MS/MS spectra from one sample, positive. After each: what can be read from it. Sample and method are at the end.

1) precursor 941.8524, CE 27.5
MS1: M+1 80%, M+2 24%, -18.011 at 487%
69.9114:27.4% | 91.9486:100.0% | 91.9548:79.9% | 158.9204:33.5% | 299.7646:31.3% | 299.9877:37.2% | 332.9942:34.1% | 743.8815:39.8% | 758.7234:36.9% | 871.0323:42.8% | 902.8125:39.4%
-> Tentative composition C59H114NaO6+. This ion alone may not settle the call. Some main peaks are unassigned, so the spectrum may be mixed. Elutes at 22.3 min.

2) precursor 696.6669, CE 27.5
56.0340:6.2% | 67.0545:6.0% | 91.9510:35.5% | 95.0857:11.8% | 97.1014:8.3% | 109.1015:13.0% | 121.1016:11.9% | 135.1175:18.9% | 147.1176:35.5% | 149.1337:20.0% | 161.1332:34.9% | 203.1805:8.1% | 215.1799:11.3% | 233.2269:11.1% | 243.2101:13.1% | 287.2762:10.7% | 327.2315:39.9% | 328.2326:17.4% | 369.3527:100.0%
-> A weak lead: CE 20:1, C47H82O2, [M+NH4]+. The spectrum may be mixed. Elutes at 22.3 min.
Peak formulas, by exact mass: 67.0545 C5H7+; 95.0857 C7H11+; 97.1014 C7H13+; 109.1015 C8H13+; 121.1016 C9H13+; 135.1175 C10H15+; 147.1176 C11H15+; 149.1337 C11H17+; 161.1332 C12H17+; 203.1805 C15H23+; 215.1799 C16H23+; 233.2269 C17H29+; 243.2101 C18H27+; 287.2762 C21H35+; 327.2315 C22H31O2+; 369.3527 C27H45+

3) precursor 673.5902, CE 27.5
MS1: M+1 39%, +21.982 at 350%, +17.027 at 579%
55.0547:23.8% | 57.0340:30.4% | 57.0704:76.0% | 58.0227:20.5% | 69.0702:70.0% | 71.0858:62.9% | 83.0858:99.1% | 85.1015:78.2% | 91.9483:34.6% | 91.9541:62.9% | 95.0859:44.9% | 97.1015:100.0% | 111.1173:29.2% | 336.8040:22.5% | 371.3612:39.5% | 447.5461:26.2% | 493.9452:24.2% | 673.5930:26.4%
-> Tentative composition C47H77O2+. This ion alone may not settle the call. Elutes at 22.3 min.
Peak formulas, by exact mass: 55.0547 C4H7+; 57.0340 C3H5O+; 57.0704 C4H9+; 69.0702 C5H9+; 71.0858 C5H11+; 83.0858 C6H11+; 85.1015 C6H13+; 95.0859 C7H11+; 97.1015 C7H13+; 111.1173 C8H15+; 673.5930 C47H77O2+ (precursor)

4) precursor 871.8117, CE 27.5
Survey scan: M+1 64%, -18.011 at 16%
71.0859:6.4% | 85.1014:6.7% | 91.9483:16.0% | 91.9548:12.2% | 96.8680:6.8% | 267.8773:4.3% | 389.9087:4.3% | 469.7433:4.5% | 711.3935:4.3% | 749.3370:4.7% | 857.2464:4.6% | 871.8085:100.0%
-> Tentative composition C55H108NaO5+. A better scan would help confirm this. Elutes at 22.3 min.

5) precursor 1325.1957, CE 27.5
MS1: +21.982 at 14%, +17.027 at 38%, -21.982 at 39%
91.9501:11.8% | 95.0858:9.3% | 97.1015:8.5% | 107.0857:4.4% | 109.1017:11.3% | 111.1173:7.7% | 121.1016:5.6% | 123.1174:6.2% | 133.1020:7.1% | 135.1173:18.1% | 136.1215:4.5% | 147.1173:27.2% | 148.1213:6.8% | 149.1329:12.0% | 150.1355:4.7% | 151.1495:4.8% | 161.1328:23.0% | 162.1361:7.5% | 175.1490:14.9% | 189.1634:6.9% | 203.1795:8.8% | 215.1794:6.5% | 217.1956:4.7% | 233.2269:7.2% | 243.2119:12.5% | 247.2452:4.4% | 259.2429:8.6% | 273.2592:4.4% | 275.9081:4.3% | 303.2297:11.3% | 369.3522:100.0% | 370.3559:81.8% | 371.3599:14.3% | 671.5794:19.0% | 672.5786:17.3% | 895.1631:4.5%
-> Fragments with one fitting formula: 161.1328 C12H17+, 149.1329 C11H17+, 147.1173 C11H15+, 135.1173 C10H15+, 133.1020 C10H13+, 123.1174 C9H15+, 121.1016 C9H13+, 111.1173 C8H15+, 109.1017 C8H13+, 97.1015 C7H13+, 95.0858 C7H11+. Elutes at 22.3 min.

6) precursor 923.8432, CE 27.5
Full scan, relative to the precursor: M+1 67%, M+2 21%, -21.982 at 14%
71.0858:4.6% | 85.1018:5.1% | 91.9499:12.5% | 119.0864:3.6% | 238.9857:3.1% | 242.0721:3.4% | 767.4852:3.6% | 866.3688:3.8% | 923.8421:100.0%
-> Tentative composition C59H112NaO5+. This ion alone may not settle the call. Elutes at 22.3 min.

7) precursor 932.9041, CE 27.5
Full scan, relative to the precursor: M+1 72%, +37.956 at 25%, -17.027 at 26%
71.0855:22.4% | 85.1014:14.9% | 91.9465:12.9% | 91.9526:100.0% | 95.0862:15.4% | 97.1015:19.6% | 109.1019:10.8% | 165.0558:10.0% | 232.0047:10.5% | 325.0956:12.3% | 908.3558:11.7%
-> Tentative composition C60H118NO5+. This ion alone may not settle the call. Some main peaks are unassigned, so the spectrum may be mixed. Elutes at 22.3 min.

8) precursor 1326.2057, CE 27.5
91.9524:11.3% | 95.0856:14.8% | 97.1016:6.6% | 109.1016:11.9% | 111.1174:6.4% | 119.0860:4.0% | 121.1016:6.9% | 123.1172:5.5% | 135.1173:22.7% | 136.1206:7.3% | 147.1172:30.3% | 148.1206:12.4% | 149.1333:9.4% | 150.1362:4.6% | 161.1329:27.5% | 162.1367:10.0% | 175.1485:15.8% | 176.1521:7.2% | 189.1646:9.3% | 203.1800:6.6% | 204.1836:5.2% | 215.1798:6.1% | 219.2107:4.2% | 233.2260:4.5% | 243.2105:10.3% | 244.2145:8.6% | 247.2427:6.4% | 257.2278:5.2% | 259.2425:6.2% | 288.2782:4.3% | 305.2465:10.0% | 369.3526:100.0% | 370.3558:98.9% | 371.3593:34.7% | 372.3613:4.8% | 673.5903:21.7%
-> Fragments with one fitting formula: 161.1329 C12H17+, 149.1333 C11H17+, 147.1172 C11H15+, 135.1173 C10H15+, 123.1172 C9H15+, 121.1016 C9H13+, 111.1174 C8H15+, 109.1016 C8H13+, 97.1016 C7H13+, 95.0856 C7H11+. The spectrum may be mixed. Elutes at 22.3 min.

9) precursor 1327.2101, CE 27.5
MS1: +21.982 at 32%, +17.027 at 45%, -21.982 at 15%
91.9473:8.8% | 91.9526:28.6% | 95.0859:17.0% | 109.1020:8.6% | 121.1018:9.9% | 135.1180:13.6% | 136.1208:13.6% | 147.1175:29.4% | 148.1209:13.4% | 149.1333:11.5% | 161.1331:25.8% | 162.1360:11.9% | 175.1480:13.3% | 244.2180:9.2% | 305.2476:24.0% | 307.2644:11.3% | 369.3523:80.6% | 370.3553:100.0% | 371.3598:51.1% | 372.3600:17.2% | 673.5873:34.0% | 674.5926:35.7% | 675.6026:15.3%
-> Fragments with one fitting formula: 161.1331 C12H17+, 149.1333 C11H17+, 147.1175 C11H15+, 135.1180 C10H15+, 121.1018 C9H13+, 109.1020 C8H13+, 95.0859 C7H11+. Elutes at 22.3 min.

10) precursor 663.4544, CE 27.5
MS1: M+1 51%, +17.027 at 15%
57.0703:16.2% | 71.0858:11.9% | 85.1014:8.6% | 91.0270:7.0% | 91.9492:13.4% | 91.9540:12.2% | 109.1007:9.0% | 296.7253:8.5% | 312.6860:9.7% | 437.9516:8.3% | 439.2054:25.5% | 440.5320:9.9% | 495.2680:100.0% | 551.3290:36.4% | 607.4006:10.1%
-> [M+H]+ of C42H63O4P; probably Tris(2,4-di-tert-butylphenyl)phosphate, CC(C)(C)c1ccc(OP(=O)(Oc2ccc(C(C)(C)C)cc2C(C)(C)C)Oc2ccc(C(C)(C)C)cc2C(C)(C)C)c(C(C)(C)C)c1 or a near isomer. Elutes at 22.3 min.
Peak formulas, by exact mass: 57.0703 C4H9+; 71.0858 C5H11+; 85.1014 C6H13+; 109.1007 C8H13+; 439.2054 C26H32O4P+; 495.2680 C30H40O4P+ (loss of C12H24); 551.3290 C34H48O4P+ (loss of C8H16)
Possible structures for C42H63O4P [M+H]+ (probability): Tris(2,4-di-tert-butylphenyl)phosphate, CC(C)(C)c1ccc(OP(=O)(Oc2ccc(C(C)(C)C)cc2C(C)(C)C)Oc2ccc(C(C)(C)C)cc2C(C)(C)C)c(C(C)(C)C)c1 0.36; tris(3,5-ditert-butylphenyl) phosphate, CC(C)(C)c1cc(OP(=O)(Oc2cc(C(C)(C)C)cc(C(C)(C)C)c2)Oc2cc(C(C)(C)C)cc(C(C)(C)C)c2)cc(C(C)(C)C)c1 0.04; other 0.60

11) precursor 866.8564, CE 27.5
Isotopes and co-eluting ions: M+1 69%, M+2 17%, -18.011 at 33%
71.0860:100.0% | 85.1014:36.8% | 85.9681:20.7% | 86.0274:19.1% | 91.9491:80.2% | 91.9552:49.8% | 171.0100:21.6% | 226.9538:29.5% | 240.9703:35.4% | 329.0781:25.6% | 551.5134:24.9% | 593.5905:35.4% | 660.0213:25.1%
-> Tentative composition C55H112NO5+. A better scan would help confirm this. Some main peaks are unassigned, so the spectrum may be mixed. Elutes at 22.3 min.

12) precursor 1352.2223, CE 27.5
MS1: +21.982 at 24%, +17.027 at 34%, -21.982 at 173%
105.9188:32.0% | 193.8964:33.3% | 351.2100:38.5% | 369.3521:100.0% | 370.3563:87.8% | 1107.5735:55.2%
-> [2M+Na]+ of C46H80O2; a weak lead is SE 28:1/18:1, CCCCCCC=CCCCCCCCCCC(=O)OC1CCC2(C)C(=CCC3C2CCC2(C)C(C(C)CCC(C)C(C)C)CCC32)C1 or something close to it. This ion alone may not settle the call. Elutes at 22.3 min.

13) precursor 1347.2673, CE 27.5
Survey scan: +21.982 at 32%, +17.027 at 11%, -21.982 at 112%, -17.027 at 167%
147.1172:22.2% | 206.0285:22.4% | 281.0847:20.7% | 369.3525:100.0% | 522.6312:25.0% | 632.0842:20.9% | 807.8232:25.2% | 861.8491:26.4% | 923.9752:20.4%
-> [2M+NH4]+ of C46H80O2; probably SE 28:1/18:1, CCCCCCC=CCCCCCCCCCC(=O)OC1CCC2(C)C(=CCC3C2CCC2(C)C(C(C)CCC(C)C(C)C)CCC32)C1 or a near isomer. This ion alone may not settle the call. Elutes at 22.3 min.
Peak formulas, by exact mass: 147.1172 C11H15+; 369.3525 C27H45+; 861.8491 C60H109O2+

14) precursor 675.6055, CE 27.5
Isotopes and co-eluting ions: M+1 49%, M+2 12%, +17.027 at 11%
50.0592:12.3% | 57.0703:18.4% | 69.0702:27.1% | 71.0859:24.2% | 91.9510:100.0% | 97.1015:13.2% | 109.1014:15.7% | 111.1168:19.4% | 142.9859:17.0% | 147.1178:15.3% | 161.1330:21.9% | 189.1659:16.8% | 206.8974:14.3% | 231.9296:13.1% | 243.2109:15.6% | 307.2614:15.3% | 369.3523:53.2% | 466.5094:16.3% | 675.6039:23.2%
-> Tentative composition C47H79O2+. A better scan would help confirm this. Elutes at 22.3 min.
Peak formulas, by exact mass: 57.0703 C4H9+; 69.0702 C5H9+; 71.0859 C5H11+; 97.1015 C7H13+; 109.1014 C8H13+; 111.1168 C8H15+; 147.1178 C11H15+; 161.1330 C12H17+; 243.2109 C18H27+; 369.3523 C27H45+; 675.6039 C47H79O2+ (precursor)

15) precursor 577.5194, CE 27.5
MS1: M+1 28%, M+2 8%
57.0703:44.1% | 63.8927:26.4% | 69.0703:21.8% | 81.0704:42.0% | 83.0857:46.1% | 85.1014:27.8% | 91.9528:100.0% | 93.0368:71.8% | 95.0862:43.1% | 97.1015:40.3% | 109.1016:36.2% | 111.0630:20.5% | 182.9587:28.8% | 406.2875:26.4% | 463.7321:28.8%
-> Tentative composition C37H69O4+. Elutes at 22.3 min.

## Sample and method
Species: Mus musculus
Mass spectrometer: Thermo Q Exactive Orbitrap
Sample metadata: material: blood plasma; treatment: vehicle; medium: high-fat diet; diet: HFD; chromatography: Reversed phase; Thermo Acclaim C30 (150 x 2.1mm,3um); sample source: Plasma
Dataset: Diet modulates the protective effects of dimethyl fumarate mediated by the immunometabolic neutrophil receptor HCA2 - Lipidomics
